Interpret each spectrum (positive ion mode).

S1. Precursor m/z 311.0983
	mz=141.9561, h=5
	mz=149.0242, h=5
	mz=152.9721, h=10
	mz=210.0662, h=6
	mz=210.9186, h=5
	mz=220.9139, h=5
	mz=222.9726, h=5
	mz=234.8801, h=5
	mz=259.0559, h=10
	mz=264.0510, h=16, assignment=C13H7F3N2O+•
	mz=266.0544, h=5
	mz=279.0727, h=100, assignment=C14H10F3N2O+ loss of CH4O
	mz=280.0769, h=16
	mz=283.0892, h=5
	mz=311.0953, h=19
Annotation: Best ion formula, uncertain: C15H14F3N2O2+. A better scan would help confirm this. RT = 767 s.
Structure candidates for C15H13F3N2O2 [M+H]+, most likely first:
- 0.42 COC(=O)c1cccnc1Nc1cccc(C(F)(F)F)c1C
- 0.58 something else

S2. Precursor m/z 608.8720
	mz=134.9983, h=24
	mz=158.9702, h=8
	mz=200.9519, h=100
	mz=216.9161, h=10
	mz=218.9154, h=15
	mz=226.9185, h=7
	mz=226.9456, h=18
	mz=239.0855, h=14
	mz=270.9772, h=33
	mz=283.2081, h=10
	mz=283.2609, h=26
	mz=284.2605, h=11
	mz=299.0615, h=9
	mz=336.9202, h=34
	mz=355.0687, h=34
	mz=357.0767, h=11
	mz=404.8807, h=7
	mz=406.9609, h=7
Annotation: Likely inorganic or metal-containing ion. A better scan would help confirm this. RT = 588 s

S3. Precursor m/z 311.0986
	mz=210.0788, h=4
	mz=239.0594, h=8
	mz=259.0683, h=7
	mz=264.0486, h=9
	mz=265.0487, h=5, assignment=C14H8F3O2+ loss of CH6N2
	mz=279.0724, h=100, assignment=C14H10F3N2O+ loss of CH4O
	mz=280.0769, h=15
	mz=311.0997, h=17, assignment=precursor
Annotation: Tentatively COC(=O)c1cccnc1Nc1cccc(C(F)(F)F)c1C (C15H13F3N2O2, [M+H]+). RT = 461 s.
Structure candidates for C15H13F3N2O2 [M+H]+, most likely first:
- 0.70 COC(=O)c1cccnc1Nc1cccc(C(F)(F)F)c1C
- 0.30 something else

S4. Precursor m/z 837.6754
	mz=146.9812, h=39, assignment=C2H5NaO4P+
	mz=184.0718, h=100
	mz=185.0737, h=8
	mz=599.5131, h=10
	mz=650.5794, h=8
	mz=651.5366, h=10
	mz=652.5125, h=9
	mz=652.6310, h=5, assignment=C43H83NNaO+
	mz=653.5394, h=6
	mz=653.6071, h=6
	mz=654.4859, h=5, assignment=C35H70NNaO6P+
	mz=654.5878, h=8, assignment=C38H82NNaO3P+
	mz=654.6375, h=11
	mz=656.5622, h=6
	mz=656.6254, h=5
	mz=776.5004, h=6
	mz=778.6208, h=17
	mz=782.5718, h=6
Annotation: Best ion formula, uncertain: C47H95N2NaO6P+. A better scan would help confirm this. RT = 473 s

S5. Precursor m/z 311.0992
	mz=176.0663, h=6
	mz=239.0554, h=5
	mz=259.0696, h=8, assignment=C11H10F3N2O2+ loss of C4H4
	mz=264.0321, h=5
	mz=279.0723, h=100, assignment=C14H10F3N2O+ loss of CH4O
	mz=280.0734, h=22
	mz=291.0920, h=5, assignment=C15H13F2N2O2+ loss of HF
	mz=309.1272, h=5
	mz=309.1633, h=5
	mz=309.1939, h=4
Annotation: Tentatively COC(=O)c1cccnc1Nc1cccc(C(F)(F)F)c1C (C15H13F3N2O2, [M+H]+). RT = 633 s.
Structure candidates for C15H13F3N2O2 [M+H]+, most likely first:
- 0.67 COC(=O)c1cccnc1Nc1cccc(C(F)(F)F)c1C
- 0.33 something else

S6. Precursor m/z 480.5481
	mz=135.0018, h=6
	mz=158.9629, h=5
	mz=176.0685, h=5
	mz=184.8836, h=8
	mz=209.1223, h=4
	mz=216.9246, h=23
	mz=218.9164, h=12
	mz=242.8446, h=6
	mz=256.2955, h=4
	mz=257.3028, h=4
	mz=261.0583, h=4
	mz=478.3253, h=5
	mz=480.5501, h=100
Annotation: Best ion formula, uncertain: C33H70N+. A better scan would help confirm this. RT = 541 s

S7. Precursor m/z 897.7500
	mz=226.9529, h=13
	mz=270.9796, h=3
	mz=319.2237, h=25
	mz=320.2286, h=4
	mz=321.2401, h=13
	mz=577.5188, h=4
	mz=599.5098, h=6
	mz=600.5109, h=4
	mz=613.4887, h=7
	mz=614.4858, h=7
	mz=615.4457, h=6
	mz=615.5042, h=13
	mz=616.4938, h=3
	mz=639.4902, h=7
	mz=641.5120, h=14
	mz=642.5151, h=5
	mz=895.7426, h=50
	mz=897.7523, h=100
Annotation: Best ion formula, uncertain: C55H102NaO7+. A better scan would help confirm this. RT = 680 s

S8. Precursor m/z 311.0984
	mz=184.8920, h=4
	mz=210.0763, h=5
	mz=239.0588, h=5
	mz=259.0710, h=11
	mz=264.0524, h=21
	mz=265.0446, h=5, assignment=C14H8F3O2+ loss of CH6N2
	mz=279.0731, h=100, assignment=C14H10F3N2O+ loss of CH4O
	mz=280.0449, h=5
	mz=280.0810, h=37, assignment=C14H11F3N2O+•
	mz=311.0964, h=21, assignment=precursor
Annotation: Tentatively COC(=O)c1cccnc1Nc1cccc(C(F)(F)F)c1C (C15H13F3N2O2, [M+H]+). RT = 563 s.
Structure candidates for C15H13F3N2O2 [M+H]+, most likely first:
- 0.69 COC(=O)c1cccnc1Nc1cccc(C(F)(F)F)c1C
- 0.31 something else

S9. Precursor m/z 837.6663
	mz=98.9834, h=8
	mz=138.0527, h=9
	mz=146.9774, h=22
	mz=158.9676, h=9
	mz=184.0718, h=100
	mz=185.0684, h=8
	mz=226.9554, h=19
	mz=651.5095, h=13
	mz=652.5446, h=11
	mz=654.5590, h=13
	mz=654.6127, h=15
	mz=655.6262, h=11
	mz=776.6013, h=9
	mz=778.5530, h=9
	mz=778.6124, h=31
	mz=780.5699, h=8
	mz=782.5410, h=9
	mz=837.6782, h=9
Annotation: Best ion formula, uncertain: C47H93N2NaO6P+. What was isolated is the M+2 isotope of that ion. RT = 476 s

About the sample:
Source given for the study: animalia
Acquired on: maXis
Preparation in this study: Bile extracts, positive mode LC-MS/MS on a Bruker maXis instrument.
This injection: material: bile; method: positive mode LC-MS/MS, maXis
Dataset: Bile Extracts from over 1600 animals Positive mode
